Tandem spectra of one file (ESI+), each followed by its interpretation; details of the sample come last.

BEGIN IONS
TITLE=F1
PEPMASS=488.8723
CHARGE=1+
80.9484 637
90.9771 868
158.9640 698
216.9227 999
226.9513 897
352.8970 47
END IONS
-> Likely inorganic or metal-containing ion. (p = 0.80). RT 534 s.

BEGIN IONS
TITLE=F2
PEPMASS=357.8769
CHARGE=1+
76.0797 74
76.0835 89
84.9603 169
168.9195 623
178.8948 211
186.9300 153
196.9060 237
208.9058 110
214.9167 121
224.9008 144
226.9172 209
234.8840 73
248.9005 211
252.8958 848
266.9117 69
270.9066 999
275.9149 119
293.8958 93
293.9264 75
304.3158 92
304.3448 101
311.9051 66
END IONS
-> Likely inorganic or metal-containing ion. (p = 0.80). RT 539 s.

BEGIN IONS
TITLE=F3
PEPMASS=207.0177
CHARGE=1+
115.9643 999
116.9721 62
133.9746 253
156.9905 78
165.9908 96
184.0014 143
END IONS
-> Likely inorganic or metal-containing ion. A better scan would help confirm this. (p = 0.78). RT 538 s.

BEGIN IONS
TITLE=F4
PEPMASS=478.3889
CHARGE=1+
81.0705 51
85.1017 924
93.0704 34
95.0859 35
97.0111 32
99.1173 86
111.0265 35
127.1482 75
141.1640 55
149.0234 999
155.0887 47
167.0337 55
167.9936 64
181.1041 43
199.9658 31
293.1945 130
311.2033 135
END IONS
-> Main product ions: 167.0337 C8H7O4+, 149.0234 C8H5O3+, 141.1640 C10H21+, 127.1482 C9H19+, 99.1173 C7H15+, 85.1017 C6H13+. Ion C29H52NO4+, likely [M+NH4]+ of C29H48O4; structure open. (p = 0.71). RT 523 s.

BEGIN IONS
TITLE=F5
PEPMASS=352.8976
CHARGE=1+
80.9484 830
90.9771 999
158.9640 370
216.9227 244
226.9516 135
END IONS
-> Likely inorganic or metal-containing ion. (p = 0.80). RT 531 s.

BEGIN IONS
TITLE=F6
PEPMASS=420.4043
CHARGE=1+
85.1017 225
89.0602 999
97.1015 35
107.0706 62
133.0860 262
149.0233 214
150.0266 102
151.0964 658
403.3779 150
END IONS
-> Precursor loses NH3 to 403.3779. Peaks explained: 403.3779 C24H51O4+, 151.0964 C6H15O4+, 107.0706 C4H11O3+, 85.1017 C6H13+. Tentatively 2-[2-(2-octadecoxyethoxy)ethoxy]ethanol, CCCCCCCCCCCCCCCCCCOCCOCCOCCO or a related isomer (C24H50O4, [M+NH4]+). (p = 0.64). RT 507 s.
Candidates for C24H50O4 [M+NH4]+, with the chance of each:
- 2-[2-(2-octadecoxyethoxy)ethoxy]ethanol, CCCCCCCCCCCCCCCCCCOCCOCCOCCO, p=0.64
- CC(C)CCCCCCCCCCCCCCCOCCOCCOCCO (in silico), p=0.03
- something else, p=0.33

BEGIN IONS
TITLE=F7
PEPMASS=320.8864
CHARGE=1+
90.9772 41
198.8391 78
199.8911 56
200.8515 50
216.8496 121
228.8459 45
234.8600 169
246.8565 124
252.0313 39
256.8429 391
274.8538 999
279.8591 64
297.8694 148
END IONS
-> Likely inorganic or metal-containing ion. (p = 0.80). RT 540 s.

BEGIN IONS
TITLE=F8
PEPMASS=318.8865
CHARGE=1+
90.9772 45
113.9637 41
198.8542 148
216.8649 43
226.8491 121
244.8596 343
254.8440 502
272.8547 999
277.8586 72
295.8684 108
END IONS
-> Likely inorganic or metal-containing ion. (p = 0.80). RT 541 s.

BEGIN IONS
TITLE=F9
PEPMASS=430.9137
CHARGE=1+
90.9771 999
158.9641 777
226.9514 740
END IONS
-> Reads as salt cluster ion (C6H6O12Na7+). (p = 0.84). RT 533 s.

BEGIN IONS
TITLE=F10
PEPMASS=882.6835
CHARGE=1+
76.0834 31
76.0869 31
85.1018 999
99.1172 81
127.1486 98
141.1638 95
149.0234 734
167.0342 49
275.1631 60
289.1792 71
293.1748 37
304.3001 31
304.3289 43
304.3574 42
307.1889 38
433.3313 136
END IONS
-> Ion C54H92NO8+, likely [2M+NH4]+ of C27H44O4; structure open. Another ion of the same compound would help confirm this. (p = 0.77). RT 516 s.

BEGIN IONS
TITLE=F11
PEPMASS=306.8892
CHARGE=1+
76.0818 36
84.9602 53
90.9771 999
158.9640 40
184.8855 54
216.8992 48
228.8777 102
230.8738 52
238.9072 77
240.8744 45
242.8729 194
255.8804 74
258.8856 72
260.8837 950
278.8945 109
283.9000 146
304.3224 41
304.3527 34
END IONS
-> Likely inorganic or metal-containing ion. (p = 0.80). RT 537 s.

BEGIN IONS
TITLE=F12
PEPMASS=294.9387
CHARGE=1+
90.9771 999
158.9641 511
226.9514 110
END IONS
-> Likely inorganic or metal-containing ion. (p = 0.80). RT 532 s.

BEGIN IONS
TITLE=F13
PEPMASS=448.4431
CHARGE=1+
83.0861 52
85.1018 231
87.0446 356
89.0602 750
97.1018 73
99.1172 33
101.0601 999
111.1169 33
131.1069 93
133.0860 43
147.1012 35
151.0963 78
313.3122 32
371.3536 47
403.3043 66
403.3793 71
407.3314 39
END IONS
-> Fragments with one fitting formula: 101.0601 C5H9O2+, 89.0602 C4H9O2+, 87.0446 C4H7O2+. Often a marker: 89.0602 (polyethylene glycol unit); isomers are possible. RT 510 s.

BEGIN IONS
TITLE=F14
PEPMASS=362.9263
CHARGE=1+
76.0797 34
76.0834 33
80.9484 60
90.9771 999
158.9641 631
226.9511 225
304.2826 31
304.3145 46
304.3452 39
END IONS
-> Reads as salt cluster ion (C5H5O10Na6+). (p = 0.94). RT 536 s.

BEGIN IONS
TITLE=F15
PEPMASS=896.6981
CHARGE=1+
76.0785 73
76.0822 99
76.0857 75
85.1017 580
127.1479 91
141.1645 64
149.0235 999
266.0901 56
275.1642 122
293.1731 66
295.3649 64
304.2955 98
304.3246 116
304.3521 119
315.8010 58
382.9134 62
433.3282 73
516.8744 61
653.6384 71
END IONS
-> Fragments with one fitting formula: 141.1645 C10H21+, 127.1479 C9H19+, 85.1017 C6H13+. RT 513 s.

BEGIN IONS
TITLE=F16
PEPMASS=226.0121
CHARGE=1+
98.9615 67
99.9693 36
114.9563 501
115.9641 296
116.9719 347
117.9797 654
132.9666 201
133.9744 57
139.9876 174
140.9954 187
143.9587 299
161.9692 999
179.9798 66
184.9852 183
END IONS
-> Likely inorganic or metal-containing ion. (p = 0.80). RT 537 s.

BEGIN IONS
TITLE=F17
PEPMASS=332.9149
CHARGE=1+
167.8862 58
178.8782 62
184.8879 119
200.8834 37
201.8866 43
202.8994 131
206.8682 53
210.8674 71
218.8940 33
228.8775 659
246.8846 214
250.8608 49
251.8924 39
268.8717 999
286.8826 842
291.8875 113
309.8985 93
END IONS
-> Likely inorganic or metal-containing ion. (p = 0.80). RT 538 s.

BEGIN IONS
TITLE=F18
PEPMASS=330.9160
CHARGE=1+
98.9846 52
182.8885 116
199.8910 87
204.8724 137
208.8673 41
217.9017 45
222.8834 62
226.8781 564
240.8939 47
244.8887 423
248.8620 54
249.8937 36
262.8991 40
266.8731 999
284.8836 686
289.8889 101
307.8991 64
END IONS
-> Likely inorganic or metal-containing ion. (p = 0.80). RT 538 s.

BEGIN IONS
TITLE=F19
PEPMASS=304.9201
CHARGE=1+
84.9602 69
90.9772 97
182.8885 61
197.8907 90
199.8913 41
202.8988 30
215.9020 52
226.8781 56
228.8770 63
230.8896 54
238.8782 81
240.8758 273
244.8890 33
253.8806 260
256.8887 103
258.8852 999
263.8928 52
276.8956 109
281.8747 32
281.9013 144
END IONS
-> Likely inorganic or metal-containing ion. (p = 0.80). RT 539 s.

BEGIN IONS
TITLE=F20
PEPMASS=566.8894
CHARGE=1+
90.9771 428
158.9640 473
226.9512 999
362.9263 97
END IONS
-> Likely inorganic or metal-containing ion. (p = 0.80). RT 535 s.

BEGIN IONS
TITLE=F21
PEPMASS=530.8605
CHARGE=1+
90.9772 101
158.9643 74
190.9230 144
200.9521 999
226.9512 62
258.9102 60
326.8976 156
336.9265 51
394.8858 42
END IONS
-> Likely inorganic or metal-containing ion. (p = 0.80). RT 534 s.

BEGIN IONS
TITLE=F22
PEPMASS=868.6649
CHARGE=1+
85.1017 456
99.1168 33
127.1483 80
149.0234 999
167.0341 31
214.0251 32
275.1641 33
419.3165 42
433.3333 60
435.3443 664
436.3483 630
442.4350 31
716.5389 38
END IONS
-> Fragments with one fitting formula: 127.1483 C9H19+, 85.1017 C6H13+. RT 515 s.

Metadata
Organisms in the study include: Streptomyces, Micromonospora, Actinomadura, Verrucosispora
Mass spectrometer: Q Exactive
Medium: medium A1
Method: Q Exactive, C18, positive mode
Material: bacterial culture crude extract
Extract: ethyl acetate
Time: 7 days
Strain: PTE-028
Study: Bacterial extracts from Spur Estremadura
